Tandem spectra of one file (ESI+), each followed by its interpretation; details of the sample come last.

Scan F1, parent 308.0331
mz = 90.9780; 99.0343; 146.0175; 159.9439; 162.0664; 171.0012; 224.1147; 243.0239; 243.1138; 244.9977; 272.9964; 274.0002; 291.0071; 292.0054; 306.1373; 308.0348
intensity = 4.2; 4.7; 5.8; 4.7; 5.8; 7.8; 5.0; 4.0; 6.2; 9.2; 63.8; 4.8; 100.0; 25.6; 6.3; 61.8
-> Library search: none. Ranked ion formulas (unconfirmed): C12H10N3O5S+, score 0.74. The first would be C12H9N3O5S as [M+H]+. Under C12H10N3O5S+: peaks explained: 291.0071 C12H7N2O5S+, 162.0664 C8H8N3O+. Precursor loses NH3 to 291.0071, H2O + NH3 to 272.9964. Eluted at 123 s.

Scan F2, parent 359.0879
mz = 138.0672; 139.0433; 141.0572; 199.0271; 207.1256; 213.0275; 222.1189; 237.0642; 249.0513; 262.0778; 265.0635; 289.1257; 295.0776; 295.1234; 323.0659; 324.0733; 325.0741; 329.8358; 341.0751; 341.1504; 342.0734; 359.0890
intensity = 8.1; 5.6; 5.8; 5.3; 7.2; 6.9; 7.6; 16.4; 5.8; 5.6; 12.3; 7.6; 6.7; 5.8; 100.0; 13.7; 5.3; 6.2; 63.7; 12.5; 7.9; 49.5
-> Best ion formula, uncertain: C17H15N2O7+. Estimated probability 0.63. Eluted at 124 s.
Fragment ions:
  359.0890 C17H15N2O7+ precursor
  341.0751 C17H13N2O6+ loss of H2O
  324.0733 C17H12N2O5+•
  323.0659 C17H11N2O5+ loss of 2 H2O
  249.0513 C11H9N2O5+
  237.0642 C14H9N2O2+

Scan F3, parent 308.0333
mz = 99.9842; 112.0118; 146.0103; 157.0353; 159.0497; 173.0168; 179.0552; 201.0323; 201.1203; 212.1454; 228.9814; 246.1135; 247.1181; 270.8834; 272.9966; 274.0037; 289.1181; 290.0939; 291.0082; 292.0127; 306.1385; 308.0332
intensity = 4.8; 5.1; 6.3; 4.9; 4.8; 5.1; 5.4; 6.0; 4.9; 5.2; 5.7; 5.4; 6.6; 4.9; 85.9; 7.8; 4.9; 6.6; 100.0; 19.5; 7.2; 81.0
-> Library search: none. Ranked ion formulas (unconfirmed): C12H10N3O5S+, score 0.78. The first would be C12H9N3O5S as [M+H]+. Under C12H10N3O5S+: main product ions: 291.0082 C12H7N2O5S+, 173.0168 C9H5N2S+, 99.9842 C3H2NOS+. Precursor loses H2O + NH3 to 272.9966. Eluted at 124 s.

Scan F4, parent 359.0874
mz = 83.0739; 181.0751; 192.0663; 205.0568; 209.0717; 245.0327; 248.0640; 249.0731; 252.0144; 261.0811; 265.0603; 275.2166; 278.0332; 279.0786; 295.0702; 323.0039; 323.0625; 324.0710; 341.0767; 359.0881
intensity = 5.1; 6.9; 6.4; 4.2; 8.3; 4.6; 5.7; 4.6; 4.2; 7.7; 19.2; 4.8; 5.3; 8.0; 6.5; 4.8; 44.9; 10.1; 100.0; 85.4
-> Best ion formula, uncertain: C17H15N2O7+. Estimated probability 0.66. Eluted at 124 s.
Fragment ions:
  359.0881 C17H15N2O7+ precursor
  341.0767 C17H13N2O6+ loss of H2O
  295.0702 C16H11N2O4+ loss of CH2O2 + H2O
  265.0603 C15H9N2O3+ loss of C2H6O4
  252.0144 C10H6NO7+
  209.0717 C13H9N2O+
  192.0663 C10H10NO3+
  181.0751 C12H9N2+

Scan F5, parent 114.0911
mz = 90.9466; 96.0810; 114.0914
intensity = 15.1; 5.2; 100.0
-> Ion formula C6H12NO+; adduct and structure open. This scan alone may not settle the call. Eluted at 125 s.

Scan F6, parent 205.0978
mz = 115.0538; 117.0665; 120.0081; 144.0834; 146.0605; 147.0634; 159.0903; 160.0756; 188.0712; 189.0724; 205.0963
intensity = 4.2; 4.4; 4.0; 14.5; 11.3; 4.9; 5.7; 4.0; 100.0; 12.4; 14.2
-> [M+H]+ of C11H12N2O2, probably Tryptophan, NC(Cc1c[nH]c2ccccc12)C(=O)O. This scan alone may not settle the call. Estimated probability 0.71. Eluted at 127 s.
Fragment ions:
  205.0963 C11H13N2O2+ precursor
  188.0712 C11H10NO2+ loss of NH3
  160.0756 C10H10NO+ loss of CH3NO
  146.0605 C9H8NO+ loss of C2H5NO
  117.0665 C4H9N2O2+ loss of C7H4
  115.0538 C9H7+ loss of C2H6N2O2
Chance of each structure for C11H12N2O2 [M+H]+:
  Tryptophan, NC(Cc1c[nH]c2ccccc12)C(=O)O: 0.71
  none of these: 0.29

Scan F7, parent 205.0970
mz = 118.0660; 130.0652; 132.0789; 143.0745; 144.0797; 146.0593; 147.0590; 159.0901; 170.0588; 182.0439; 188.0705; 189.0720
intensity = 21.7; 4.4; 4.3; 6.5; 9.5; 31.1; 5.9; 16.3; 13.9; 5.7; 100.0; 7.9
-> [M+H]+ of C11H12N2O2, probably Tryptophan, NC(Cc1c[nH]c2ccccc12)C(=O)O. Class: Indoles and derivatives. This scan alone may not settle the call. Estimated probability 0.87. Eluted at 128 s.
Fragment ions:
  188.0705 C11H10NO2+ loss of NH3
  170.0588 C11H8NO+ loss of H2O + NH3
  146.0593 C9H8NO+ loss of C2H5NO
  144.0797 C10H10N+ loss of CH3NO2
  130.0652 C9H8N+ indolylmethyl (quinolinium)
Chance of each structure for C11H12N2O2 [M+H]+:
  Tryptophan, NC(Cc1c[nH]c2ccccc12)C(=O)O: 0.87
  none of these: 0.13

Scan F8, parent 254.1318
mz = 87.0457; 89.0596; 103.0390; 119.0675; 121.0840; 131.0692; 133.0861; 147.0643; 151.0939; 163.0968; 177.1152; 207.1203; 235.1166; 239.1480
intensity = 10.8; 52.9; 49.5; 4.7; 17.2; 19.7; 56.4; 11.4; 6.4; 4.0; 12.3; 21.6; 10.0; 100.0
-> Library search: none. No formula scored well. Eluted at 134 s.

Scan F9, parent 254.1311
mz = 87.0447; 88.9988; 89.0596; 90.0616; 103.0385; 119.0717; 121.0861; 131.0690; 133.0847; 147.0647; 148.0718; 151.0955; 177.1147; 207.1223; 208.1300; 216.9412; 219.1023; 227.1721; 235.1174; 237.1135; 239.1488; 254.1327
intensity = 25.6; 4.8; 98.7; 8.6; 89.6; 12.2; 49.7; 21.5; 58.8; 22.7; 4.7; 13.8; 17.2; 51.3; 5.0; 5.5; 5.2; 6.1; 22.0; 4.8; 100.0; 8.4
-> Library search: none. No formula scored well. Eluted at 135 s.

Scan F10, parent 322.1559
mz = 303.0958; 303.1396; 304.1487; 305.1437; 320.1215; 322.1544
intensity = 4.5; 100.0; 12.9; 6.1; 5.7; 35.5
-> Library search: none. Ranked ion formulas (unconfirmed): C17H25NO3P+, score 0.10. Eluted at 138 s.

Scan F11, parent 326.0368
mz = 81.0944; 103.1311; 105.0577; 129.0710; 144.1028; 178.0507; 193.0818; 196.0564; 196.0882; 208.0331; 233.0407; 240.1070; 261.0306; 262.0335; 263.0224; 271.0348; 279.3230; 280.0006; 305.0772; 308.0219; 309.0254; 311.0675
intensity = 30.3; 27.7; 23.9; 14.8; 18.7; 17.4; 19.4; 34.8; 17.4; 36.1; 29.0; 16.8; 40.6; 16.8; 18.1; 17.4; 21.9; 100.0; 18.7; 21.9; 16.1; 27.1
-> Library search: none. No formula scored well. Eluted at 142 s.

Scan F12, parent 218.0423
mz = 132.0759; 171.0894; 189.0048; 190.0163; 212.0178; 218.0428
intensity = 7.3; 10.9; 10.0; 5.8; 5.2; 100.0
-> Ion formula C9H9NNaO4+; adduct and structure open. Another ion of the same compound would help confirm this. Eluted at 142 s.

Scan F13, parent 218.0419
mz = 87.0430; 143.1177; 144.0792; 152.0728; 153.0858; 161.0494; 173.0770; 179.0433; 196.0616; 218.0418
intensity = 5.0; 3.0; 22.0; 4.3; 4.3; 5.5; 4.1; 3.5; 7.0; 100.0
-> Ion formula C9H9NNaO4+; adduct and structure open. Another ion of the same compound would help confirm this. Eluted at 144 s.

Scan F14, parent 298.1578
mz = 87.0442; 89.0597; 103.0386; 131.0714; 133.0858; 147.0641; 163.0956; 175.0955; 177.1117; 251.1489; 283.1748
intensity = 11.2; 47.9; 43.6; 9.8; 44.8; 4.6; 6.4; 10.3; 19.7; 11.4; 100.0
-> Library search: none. No formula scored well. Low-mass fragments fit 89.0597 C4H9O2+, 87.0442 C4H7O2+. Often a marker: 89.0597 (polyethylene glycol unit); isomers are possible. Eluted at 145 s.

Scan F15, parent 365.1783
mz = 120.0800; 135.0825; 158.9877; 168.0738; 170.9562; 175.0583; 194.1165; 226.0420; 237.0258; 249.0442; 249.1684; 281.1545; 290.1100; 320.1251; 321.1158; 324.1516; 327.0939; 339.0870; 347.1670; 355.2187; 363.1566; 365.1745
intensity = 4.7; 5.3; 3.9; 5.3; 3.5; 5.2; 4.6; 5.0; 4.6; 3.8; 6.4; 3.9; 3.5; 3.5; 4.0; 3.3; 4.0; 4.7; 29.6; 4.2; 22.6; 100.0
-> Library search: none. No formula scored well. Precursor loses H2O to 347.1670. Low-mass fragments fit 120.0800 C8H10N+. Often a marker: 120.0800 (phenylalanine immonium); isomers are possible. Eluted at 148 s.

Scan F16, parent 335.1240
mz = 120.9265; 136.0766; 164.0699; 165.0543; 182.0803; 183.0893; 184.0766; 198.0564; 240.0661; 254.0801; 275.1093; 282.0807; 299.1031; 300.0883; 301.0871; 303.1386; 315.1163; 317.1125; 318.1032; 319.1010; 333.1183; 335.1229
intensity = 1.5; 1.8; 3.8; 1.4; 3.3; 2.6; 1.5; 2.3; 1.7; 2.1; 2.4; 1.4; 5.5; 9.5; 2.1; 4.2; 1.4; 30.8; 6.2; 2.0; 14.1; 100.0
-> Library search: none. No formula scored well. Precursor loses H2O to 317.1125, 2 H2O to 299.1031. Eluted at 148 s.

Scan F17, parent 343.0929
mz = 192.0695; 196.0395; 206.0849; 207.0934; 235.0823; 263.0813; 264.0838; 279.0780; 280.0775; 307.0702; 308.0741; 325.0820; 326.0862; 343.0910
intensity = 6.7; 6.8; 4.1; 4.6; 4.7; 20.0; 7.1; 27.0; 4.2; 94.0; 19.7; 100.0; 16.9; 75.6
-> C17H15N2O6+; most likely C17H14N2O6 as [M+H]+. No structure assigned. Estimated probability 0.84. Eluted at 149 s.
Fragment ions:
  343.0910 C17H15N2O6+ precursor
  325.0820 C17H13N2O5+ loss of H2O
  307.0702 C17H11N2O4+ loss of 2 H2O
  263.0813 C16H11N2O2+ loss of CH4O4

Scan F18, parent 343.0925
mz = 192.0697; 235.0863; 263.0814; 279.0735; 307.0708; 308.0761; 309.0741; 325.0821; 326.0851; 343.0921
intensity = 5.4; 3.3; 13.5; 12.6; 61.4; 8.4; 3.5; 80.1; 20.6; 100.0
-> C17H15N2O6+; most likely C17H14N2O6 as [M+H]+. No structure assigned. Estimated probability 0.84. Eluted at 149 s.
Fragment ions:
  343.0921 C17H15N2O6+ precursor
  325.0821 C17H13N2O5+ loss of H2O
  307.0708 C17H11N2O4+ loss of 2 H2O
  279.0735 C13H13NO6+•
  263.0814 C16H11N2O2+ loss of CH4O4
  235.0863 C15H11N2O+

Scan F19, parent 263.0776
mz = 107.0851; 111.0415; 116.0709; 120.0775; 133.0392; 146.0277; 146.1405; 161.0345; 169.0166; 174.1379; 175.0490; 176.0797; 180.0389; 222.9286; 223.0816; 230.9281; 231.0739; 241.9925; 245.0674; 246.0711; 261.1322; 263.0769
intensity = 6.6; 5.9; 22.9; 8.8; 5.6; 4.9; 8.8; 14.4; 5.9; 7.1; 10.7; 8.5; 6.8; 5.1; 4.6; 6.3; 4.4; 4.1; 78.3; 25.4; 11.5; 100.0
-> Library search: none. No formula scored well. Precursor loses H2O to 245.0674. Low-mass fragments fit 116.0709 C5H10NO2+, 107.0851 C8H11+. Eluted at 150 s.

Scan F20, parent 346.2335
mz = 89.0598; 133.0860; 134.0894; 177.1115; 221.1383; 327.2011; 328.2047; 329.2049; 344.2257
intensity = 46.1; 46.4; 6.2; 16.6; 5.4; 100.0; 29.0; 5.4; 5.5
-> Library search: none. No formula scored well. Low-mass fragments fit 89.0598 C4H9O2+. Often a marker: 89.0598 (polyethylene glycol unit); isomers are possible. Eluted at 152 s.

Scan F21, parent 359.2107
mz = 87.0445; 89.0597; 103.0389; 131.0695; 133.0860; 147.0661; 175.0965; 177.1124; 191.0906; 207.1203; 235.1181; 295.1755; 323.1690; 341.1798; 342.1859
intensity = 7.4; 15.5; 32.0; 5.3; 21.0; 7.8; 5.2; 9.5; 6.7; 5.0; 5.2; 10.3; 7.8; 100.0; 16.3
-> Reads as magnesium adduct ion (MgC17H35O4S+). Estimated probability 0.81. Eluted at 154 s.

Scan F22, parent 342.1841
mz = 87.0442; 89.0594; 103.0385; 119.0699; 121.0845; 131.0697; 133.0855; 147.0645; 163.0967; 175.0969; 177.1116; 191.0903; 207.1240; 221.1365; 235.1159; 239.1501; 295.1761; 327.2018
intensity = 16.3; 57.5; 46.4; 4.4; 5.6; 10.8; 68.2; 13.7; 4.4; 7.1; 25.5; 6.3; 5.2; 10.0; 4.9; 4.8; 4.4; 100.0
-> Reads as magnesium adduct ion (MgC18H28N3S+). Estimated probability 0.64. Eluted at 155 s.

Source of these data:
Organism: Homo sapiens
Instrument: maXis impact HD
Study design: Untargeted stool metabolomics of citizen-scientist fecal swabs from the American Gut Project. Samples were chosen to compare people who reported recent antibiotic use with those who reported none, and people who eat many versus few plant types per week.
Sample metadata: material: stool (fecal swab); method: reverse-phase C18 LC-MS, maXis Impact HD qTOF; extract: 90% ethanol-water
Study: American Gut Phase 1 - Metabolomics
